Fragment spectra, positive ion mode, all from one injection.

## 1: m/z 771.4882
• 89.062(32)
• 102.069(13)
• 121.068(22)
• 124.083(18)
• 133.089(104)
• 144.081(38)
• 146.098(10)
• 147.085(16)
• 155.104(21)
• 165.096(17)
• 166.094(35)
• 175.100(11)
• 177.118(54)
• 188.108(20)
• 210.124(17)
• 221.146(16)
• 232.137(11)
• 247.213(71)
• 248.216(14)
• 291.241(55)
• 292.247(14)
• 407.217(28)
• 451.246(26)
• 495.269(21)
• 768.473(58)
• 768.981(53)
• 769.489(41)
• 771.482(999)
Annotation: Small ions: 89.062 C4H9O2+. Commonly read as 89.062 (polyethylene glycol unit), though other structures fit. No formula scored well. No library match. tR 6.9 min.

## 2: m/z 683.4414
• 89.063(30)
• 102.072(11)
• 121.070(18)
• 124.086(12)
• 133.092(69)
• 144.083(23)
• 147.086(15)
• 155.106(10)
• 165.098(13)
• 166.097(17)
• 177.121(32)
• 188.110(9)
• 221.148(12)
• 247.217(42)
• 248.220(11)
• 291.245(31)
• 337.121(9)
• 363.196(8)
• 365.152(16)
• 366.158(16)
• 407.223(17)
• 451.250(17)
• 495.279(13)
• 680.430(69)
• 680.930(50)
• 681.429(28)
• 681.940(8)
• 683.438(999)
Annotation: Ion formula probably C35H64NaO11+. This scan alone may not settle the call. tR 7.0 min.

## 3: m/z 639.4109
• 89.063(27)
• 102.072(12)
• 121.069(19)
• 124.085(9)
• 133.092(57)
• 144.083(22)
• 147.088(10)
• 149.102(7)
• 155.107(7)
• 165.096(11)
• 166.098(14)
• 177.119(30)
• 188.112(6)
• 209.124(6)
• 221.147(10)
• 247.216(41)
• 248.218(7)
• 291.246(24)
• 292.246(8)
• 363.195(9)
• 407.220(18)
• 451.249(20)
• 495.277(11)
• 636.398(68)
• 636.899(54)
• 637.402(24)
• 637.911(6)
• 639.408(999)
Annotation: Ion formula probably C33H60NaO10+. This scan alone may not settle the call. tR 7.0 min.

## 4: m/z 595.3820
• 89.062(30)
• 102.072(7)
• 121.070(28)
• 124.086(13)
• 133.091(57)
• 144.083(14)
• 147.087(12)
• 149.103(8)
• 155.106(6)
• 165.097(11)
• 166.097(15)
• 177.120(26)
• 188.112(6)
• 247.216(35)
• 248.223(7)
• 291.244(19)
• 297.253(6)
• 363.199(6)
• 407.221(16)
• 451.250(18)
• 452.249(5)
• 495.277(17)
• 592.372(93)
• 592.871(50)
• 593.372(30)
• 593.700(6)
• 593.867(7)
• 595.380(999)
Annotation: Ion formula probably C31H56NaO9+. This scan alone may not settle the call. tR 7.0 min.

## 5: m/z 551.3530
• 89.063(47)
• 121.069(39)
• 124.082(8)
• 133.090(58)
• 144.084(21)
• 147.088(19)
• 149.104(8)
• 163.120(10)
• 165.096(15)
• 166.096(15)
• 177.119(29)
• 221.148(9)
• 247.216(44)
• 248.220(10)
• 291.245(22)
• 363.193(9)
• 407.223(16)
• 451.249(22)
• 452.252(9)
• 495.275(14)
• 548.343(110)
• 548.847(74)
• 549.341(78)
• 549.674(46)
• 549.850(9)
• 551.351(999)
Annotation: Ion formula probably C29H52NaO8+. Another ion of the same compound would help confirm this. tR 7.0 min.

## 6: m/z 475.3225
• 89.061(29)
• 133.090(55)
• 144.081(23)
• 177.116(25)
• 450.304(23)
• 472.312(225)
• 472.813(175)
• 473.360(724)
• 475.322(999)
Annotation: Ion formula probably C27H43N2O5+. This spectrum alone may not be enough to confirm it. tR 7.2 min.

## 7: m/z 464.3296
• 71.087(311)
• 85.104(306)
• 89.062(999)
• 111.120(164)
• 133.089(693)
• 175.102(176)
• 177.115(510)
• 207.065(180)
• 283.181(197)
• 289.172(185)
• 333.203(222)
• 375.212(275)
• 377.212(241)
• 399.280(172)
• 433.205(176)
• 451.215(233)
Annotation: Small ions: 89.062 C4H9O2+, 71.087 C5H11+. Commonly read as 89.062 (polyethylene glycol unit), though other structures fit. No formula scored well. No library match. tR 7.2 min.

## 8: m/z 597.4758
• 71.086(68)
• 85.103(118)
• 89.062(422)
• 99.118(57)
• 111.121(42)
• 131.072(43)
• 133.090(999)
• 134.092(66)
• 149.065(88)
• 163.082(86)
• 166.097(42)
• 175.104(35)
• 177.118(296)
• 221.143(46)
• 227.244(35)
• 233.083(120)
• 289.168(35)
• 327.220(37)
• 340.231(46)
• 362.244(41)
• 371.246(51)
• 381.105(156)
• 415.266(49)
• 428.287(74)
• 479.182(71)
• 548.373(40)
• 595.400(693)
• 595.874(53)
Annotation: Small ions: 99.118 C7H15+, 71.086 C5H11+. No formula scored well. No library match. tR 7.3 min.

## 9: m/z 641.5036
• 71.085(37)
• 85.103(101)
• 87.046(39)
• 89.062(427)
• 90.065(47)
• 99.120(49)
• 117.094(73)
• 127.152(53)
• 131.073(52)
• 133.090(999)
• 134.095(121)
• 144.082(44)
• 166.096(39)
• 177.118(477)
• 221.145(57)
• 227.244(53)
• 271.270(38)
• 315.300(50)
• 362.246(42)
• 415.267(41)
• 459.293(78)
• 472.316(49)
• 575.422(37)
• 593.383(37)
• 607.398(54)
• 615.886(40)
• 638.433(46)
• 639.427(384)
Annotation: Small ions: 89.062 C4H9O2+, 85.103 C6H13+. Commonly read as 89.062 (polyethylene glycol unit), though other structures fit. No formula scored well. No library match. tR 7.3 min.

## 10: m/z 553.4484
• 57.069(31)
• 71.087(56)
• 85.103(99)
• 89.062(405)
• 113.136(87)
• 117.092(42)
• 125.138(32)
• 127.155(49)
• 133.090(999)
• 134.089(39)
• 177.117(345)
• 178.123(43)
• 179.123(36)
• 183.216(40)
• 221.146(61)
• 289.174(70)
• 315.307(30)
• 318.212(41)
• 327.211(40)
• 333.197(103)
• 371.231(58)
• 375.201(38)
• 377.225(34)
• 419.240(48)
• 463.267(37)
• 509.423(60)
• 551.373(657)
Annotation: Ion formula probably C28H61N2O8+. Another ion of the same compound would help confirm this. Some main peaks are unassigned, so the spectrum may be mixed. tR 7.3 min.

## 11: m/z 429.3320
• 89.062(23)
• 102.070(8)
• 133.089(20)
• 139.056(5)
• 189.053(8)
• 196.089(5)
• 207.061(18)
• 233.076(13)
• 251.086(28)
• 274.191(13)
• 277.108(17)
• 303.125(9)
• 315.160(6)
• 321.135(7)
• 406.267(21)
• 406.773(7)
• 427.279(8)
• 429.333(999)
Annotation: Ion formula probably C23H45N2O5+. Another ion of the same compound would help confirm this. tR 7.4 min.

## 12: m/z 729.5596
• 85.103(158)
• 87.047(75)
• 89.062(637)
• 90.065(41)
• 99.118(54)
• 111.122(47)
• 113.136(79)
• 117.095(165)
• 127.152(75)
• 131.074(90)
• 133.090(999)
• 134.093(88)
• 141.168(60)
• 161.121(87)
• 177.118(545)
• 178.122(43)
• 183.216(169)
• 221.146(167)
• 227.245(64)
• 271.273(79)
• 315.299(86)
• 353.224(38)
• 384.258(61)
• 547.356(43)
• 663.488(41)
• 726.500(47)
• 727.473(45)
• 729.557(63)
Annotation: Small ions: 99.118 C7H15+, 89.062 C4H9O2+, 85.103 C6H13+. Commonly read as 89.062 (polyethylene glycol unit), though other structures fit. No formula scored well. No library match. tR 7.4 min.

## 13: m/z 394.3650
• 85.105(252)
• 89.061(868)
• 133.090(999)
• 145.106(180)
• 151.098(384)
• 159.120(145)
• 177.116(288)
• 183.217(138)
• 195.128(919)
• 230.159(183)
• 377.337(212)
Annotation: Precursor loses NH3 to 377.337. Small ions: 89.061 C4H9O2+. Commonly read as 89.061 (polyethylene glycol unit), though other structures fit. No formula scored well. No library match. tR 7.6 min.

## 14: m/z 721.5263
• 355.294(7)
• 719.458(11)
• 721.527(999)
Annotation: Ion formula probably C40H74NaO9+. Another ion of the same compound would help confirm this. tR 7.8 min.

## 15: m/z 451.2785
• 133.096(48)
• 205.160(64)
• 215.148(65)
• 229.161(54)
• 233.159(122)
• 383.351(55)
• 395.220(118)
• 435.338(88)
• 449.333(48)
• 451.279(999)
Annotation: Ion formula probably C27H40NaO4+. Another ion of the same compound would help confirm this. tR 7.9 min.

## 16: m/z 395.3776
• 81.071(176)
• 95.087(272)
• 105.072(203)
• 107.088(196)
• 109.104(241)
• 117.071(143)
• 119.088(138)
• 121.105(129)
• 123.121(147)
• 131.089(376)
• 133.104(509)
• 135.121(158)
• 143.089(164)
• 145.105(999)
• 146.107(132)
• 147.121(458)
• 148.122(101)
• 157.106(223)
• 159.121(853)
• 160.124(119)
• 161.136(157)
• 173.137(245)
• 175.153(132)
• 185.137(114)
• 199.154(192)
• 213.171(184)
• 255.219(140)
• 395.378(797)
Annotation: Small ions: 95.087 C7H11+, 81.071 C6H9+. No formula scored well. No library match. tR 7.9 min.

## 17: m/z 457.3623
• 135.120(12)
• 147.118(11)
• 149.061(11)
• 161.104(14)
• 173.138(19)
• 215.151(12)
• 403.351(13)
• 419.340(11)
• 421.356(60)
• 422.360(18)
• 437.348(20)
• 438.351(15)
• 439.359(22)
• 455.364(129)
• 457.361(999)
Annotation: Ion formula probably C30H47O3+. What was isolated is the M+2 isotope of that ion. tR 8.1 min.

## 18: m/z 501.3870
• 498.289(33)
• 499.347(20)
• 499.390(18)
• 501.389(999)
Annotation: Ion formula probably C30H54NaO4+. Another ion of the same compound would help confirm this. tR 8.2 min.

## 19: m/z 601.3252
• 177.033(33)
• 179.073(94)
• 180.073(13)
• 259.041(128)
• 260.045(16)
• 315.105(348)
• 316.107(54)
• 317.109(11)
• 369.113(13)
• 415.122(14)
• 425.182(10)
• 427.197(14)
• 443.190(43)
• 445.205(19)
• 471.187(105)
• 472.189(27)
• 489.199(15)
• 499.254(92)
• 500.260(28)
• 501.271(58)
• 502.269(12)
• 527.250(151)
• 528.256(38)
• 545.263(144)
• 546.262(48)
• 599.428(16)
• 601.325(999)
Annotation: Precursor loses C4H8 to 545.263. Tentative formulas, best first: C30H49O12+ (score 0.09, explains 94%). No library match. tR 8.2 min.

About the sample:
Organism or sample type: Homo sapiens
MS platform: maXis
Preparation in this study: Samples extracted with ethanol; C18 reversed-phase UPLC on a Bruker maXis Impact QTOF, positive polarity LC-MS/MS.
Run details: clinical group: healthy late preterm infant; method: C18 RP-UPLC maXis Impact positive mode; material: skin swab
Tags: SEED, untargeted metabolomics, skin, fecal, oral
